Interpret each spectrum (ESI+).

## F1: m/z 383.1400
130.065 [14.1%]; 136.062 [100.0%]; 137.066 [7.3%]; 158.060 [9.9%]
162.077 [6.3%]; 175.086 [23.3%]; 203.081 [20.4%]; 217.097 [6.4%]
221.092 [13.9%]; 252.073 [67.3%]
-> Tentative composition C16H23N4O5S+. This scan alone may not settle the call. Confidence 0.73. It comes off at 0.5 min.
Assigned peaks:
252.073: C15H12N2S+•
221.092: C11H13N2O3+
217.097: C12H13N2O2+
203.081: C11H11N2O2+
175.086: C10H11N2O+
158.060: C10H8NO+
130.065: C9H8N+

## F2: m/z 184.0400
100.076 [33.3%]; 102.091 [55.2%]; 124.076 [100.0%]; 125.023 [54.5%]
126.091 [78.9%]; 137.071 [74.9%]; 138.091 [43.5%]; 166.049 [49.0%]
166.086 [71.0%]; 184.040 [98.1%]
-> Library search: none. No formula scored well. It comes off at 0.6 min.

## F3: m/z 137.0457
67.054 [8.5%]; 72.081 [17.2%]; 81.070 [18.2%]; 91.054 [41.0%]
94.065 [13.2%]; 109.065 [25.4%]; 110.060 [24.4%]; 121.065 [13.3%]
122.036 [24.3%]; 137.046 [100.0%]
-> Ion C5H5N4O+, likely [M+H]+ of C5H4N4O; structure open. It comes off at 0.6 min.

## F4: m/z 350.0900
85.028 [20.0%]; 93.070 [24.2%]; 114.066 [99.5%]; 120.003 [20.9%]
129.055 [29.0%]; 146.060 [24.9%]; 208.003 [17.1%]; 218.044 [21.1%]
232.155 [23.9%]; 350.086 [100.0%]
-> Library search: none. Tentative formulas, best first: C16H17ClN3O4+, score 0.17. Fragments with one fitting formula: 129.055 C6H9O3+, 114.066 C4H8N3O+, 93.070 C7H9+, 85.028 C4H5O2+. It comes off at 0.6 min.

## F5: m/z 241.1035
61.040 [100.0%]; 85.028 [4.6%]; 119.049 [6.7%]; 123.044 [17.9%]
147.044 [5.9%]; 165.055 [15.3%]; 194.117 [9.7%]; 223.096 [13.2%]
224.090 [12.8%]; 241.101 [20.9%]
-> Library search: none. No formula scored well. Neutral losses: C6H12O6 to 61.040. It comes off at 0.6 min.

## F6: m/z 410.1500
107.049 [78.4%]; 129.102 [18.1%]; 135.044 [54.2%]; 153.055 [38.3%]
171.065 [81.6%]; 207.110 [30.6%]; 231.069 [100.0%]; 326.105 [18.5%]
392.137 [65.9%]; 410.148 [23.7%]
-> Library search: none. No formula scored well. Fragments with one fitting formula: 153.055 C8H9O3+, 107.049 C7H7O+. It comes off at 0.6 min.

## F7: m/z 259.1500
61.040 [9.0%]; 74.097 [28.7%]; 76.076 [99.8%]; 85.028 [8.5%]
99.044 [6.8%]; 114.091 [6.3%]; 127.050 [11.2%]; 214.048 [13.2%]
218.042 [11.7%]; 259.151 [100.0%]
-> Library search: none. No formula scored well. Fragments with one fitting formula: 76.076 C3H10NO+. It comes off at 0.6 min.

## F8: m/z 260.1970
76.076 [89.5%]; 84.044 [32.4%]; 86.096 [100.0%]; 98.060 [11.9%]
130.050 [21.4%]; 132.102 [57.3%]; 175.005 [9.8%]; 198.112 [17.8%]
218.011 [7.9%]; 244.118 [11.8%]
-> Tentative composition C12H26N3O3+. Confidence 0.51. It comes off at 0.7 min.
Assigned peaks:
132.102: C6H14NO2+
130.050: C5H8NO3+
98.060: C5H8NO+
86.096: C5H12N+
84.044: C4H6NO+
76.076: C3H10NO+

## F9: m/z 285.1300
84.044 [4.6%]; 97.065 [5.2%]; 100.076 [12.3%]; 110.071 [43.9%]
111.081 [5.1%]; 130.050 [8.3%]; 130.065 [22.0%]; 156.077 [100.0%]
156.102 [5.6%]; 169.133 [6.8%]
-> Tentative composition C10H17N6O4+. Likely class: Carboxylic acids and derivatives. Confidence 0.61. It comes off at 0.7 min.
Assigned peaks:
156.077: C6H10N3O2+
130.050: C5H8NO3+
110.071: C5H8N3+
100.076: C5H10NO+
97.065: C6H9O+
84.044: C4H6NO+

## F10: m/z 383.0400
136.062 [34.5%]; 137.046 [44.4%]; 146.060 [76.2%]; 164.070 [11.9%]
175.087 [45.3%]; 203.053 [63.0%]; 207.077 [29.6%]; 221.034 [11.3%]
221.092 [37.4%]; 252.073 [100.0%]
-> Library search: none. No formula scored well. Fragments with one fitting formula: 136.062 C5H6N5+. Possible markers: 136.062 (protonated adenine). It comes off at 0.7 min.

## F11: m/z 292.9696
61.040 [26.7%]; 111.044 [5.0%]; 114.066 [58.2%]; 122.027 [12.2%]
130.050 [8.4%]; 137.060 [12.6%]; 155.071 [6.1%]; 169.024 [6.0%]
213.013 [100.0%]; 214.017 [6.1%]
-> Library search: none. No formula scored well. Neutral losses: SO3 to 213.013. Fragments with one fitting formula: 169.024 C6H5N2O4+. It comes off at 0.7 min.

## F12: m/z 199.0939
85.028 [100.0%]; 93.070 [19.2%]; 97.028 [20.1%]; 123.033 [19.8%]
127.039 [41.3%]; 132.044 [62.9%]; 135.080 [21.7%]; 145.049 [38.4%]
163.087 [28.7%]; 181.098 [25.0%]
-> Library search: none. No formula scored well. Fragments with one fitting formula: 127.039 C6H7O3+. It comes off at 0.7 min.

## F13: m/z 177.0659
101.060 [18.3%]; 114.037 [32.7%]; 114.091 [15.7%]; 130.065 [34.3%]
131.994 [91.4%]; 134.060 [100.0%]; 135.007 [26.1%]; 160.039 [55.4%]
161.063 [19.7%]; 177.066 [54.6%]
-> Ion C9H9N2O2+, likely [M+H]+ of C9H8N2O2; structure open. It comes off at 0.7 min.

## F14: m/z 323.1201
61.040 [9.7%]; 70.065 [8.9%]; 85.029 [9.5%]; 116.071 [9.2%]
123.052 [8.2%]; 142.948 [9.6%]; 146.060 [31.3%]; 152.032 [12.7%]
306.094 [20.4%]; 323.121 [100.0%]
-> Ion C13H20N2NaO6+, likely [M+Na]+ of C13H20N2O6; structure open. Likely class: Carboxylic acids and derivatives. Confidence 0.88. It comes off at 0.7 min.
Assigned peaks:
323.121: C13H20N2NaO6+ precursor
306.094: C13H17NNaO6+ loss of NH3
152.032: C5H7NNaO3+
146.060: C9H8NO+
123.052: C4H8N2NaO+
116.071: C5H10NO2+
85.029: C4H5O2+
70.065: C4H8N+

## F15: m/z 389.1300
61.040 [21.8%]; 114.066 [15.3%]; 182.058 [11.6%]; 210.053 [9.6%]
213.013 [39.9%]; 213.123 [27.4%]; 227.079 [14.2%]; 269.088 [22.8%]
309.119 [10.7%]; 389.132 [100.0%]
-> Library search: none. No formula scored well. Fragments with one fitting formula: 114.066 C4H8N3O+. It comes off at 0.8 min.

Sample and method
Organism or sample type: Homo sapiens
Instrument: Q Exactive
Study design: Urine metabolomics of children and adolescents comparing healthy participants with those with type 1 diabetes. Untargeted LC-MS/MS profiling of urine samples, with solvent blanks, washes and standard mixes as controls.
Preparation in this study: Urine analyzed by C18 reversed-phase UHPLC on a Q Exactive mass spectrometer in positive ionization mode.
Run details: material: urine; method: C18 RP-UHPLC positive mode, Q Exactive; clinical group: type 1 diabetes
Dataset: SEED Grants - - Urine
